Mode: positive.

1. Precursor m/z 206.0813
m/z 61.029 (I=7) = C2H5O2+, m/z 118.065 (I=100) = C8H8N+ (loss of C3H4O3), m/z 130.065 (I=2), m/z 132.081 (I=3), m/z 144.044 (I=33) = C9H6NO+ (loss of C2H6O2), m/z 146.060 (I=5) = C9H8NO+ (loss of C2H4O2), m/z 158.060 (I=11) = C10H8NO+ (loss of CH4O2), m/z 160.076 (I=15) = C10H10NO+ (loss of CH2O2), m/z 188.071 (I=8) = C11H10NO2+ (loss of H2O), m/z 206.081 (I=10) = C11H12NO3+ (precursor)
What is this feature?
Tentatively 1-(3-indolyl)-2R,3-dihydroxypropan-1-one, O=C(c1c[nH]c2ccccc12)C(O)CO (C11H11NO3, [M+H]+). Retention time: 2.3 min.
Possible structures for C11H11NO3 [M+H]+ (probability): 1-(3-indolyl)-2R,3-dihydroxypropan-1-one, O=C(c1c[nH]c2ccccc12)C(O)CO: 0.70; other: 0.30

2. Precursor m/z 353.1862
m/z 119.086 (I=8) = C9H11+, m/z 148.112 (I=10) = C10H14N+, m/z 150.128 (I=18) = C10H16N+, m/z 158.060 (I=12) = C10H8NO+, m/z 160.076 (I=15) = C10H10NO+, m/z 176.107 (I=13) = C11H14NO+, m/z 208.133 (I=37) = C12H18NO2+, m/z 293.165 (I=66) = C19H21N2O+ (loss of C2H4O2), m/z 321.160 (I=73) = C20H21N2O2+ (loss of CH4O), m/z 353.187 (I=100) = C21H25N2O3+ (precursor)
Best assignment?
Likely formula C21H24N2O3 ([M+H]+, ion C21H25N2O3+). Retention time: 2.4 min.
Possible structures for C21H24N2O3 [M+H]+ (probability): CCC1=CC2CN3CCC4(O)C(=Nc5ccccc54)C(C(=O)OC)(C2)C13: 0.07; CC=C1CC2CN3CCC4(Nc5ccccc5C4=O)C(C(=O)OC)(C2)C13 (in silico): 0.03; CCC1=CC2CN3CCC4(C(=O)Nc5ccccc54)C(C(=O)OC)(C2)C13 (in silico): 0.03; other: 0.87

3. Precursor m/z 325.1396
m/z 69.034 (I=11) = C4H5O+, m/z 71.049 (I=5) = C4H7O+, m/z 81.034 (I=16) = C5H5O+, m/z 84.081 (I=3), m/z 99.044 (I=10) = C5H7O2+, m/z 144.081 (I=3), m/z 175.087 (I=7) = C10H11N2O+, m/z 191.082 (I=100) = C10H11N2O2+, m/z 307.126 (I=26), m/z 307.159 (I=3)
Annotation?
Likely Quinoxalinedione + 2Methyl +, Cc1cc2[nH]c(=O)c(=O)n(CC(O)C(O)C(O)CO)c2cc1C (C15H20N2O6, [M+H]+). Likely class: Diazanaphthalenes. Retention time: 2.5 min.
Possible structures for C15H20N2O6 [M+H]+ (probability): Quinoxalinedione + 2Methyl +, Cc1cc2[nH]c(=O)c(=O)n(CC(O)C(O)C(O)CO)c2cc1C: 0.83; other: 0.17

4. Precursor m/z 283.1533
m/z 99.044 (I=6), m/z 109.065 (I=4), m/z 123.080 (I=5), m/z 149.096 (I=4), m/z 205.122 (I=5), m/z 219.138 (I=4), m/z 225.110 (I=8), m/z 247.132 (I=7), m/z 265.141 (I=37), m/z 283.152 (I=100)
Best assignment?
Mass differences fit 2 H2O to 247.132, CH2O2 + H2O to 219.138. Small ions: 149.096 C10H13O+, 109.065 C7H9O+, 99.044 C5H7O2+. No formula scored well. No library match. Retention time: 2.5 min.

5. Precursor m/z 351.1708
m/z 81.070 (I=16) = C6H9+, m/z 105.070 (I=100) = C8H9+, m/z 132.057 (I=9), m/z 133.065 (I=23) = C9H9O+, m/z 151.075 (I=11) = C9H11O2+, m/z 152.071 (I=17) = C8H10NO2+, m/z 168.081 (I=34) = C12H10N+, m/z 169.076 (I=72) = C11H9N2+, m/z 319.144 (I=45) = C20H19N2O2+ (loss of CH4O), m/z 351.171 (I=78) = C21H23N2O3+ (precursor)
Best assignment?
Tentative composition C21H23N2O3+. Retention time: 2.5 min.
Possible structures for C21H24N2O4 [M+H-H2O]+ (probability): Mitraphylline, COC(=O)C1=COC(C)C2CN3CCC4(C(=O)Nc5ccccc54)C3CC12: 0.28; other: 0.72

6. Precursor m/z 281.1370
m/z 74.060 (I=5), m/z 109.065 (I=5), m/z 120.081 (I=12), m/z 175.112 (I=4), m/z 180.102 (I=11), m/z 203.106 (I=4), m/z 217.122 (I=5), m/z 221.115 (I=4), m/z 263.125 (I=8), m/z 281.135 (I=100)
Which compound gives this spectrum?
Mass differences fit C2H4O2 to 221.115. Small ions: 120.081 C8H10N+, 109.065 C7H9O+, 74.060 C3H8NO+. Often a marker: 120.081 (phenylalanine immonium); isomers are possible. No formula scored well. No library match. Retention time: 2.5 min.

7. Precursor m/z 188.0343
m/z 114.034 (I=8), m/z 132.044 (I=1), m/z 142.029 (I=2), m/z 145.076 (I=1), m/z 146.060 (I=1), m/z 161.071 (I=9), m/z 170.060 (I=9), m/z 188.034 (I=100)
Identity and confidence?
Mass differences fit CH2O2 to 142.029, C2H2O3 to 114.034. No formula scored well. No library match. Retention time: 2.6 min.

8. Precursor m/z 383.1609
m/z 100.076 (I=27) = C5H10NO+, m/z 132.081 (I=11) = C9H10N+, m/z 176.071 (I=4) = C10H10NO2+, m/z 231.149 (I=19) = C14H19N2O+, m/z 279.113 (I=5) = C17H15N2O2+, m/z 284.091 (I=6), m/z 323.138 (I=8) = C19H19N2O3+ (loss of C2H4O2), m/z 353.187 (I=6), m/z 365.152 (I=5), m/z 383.160 (I=100) = C21H23N2O5+ (precursor)
Annotation?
Tentative composition C21H23N2O5+. Retention time: 2.6 min.

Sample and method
Source given for the study: environmental samples
Acquired on: Q Exactive
Study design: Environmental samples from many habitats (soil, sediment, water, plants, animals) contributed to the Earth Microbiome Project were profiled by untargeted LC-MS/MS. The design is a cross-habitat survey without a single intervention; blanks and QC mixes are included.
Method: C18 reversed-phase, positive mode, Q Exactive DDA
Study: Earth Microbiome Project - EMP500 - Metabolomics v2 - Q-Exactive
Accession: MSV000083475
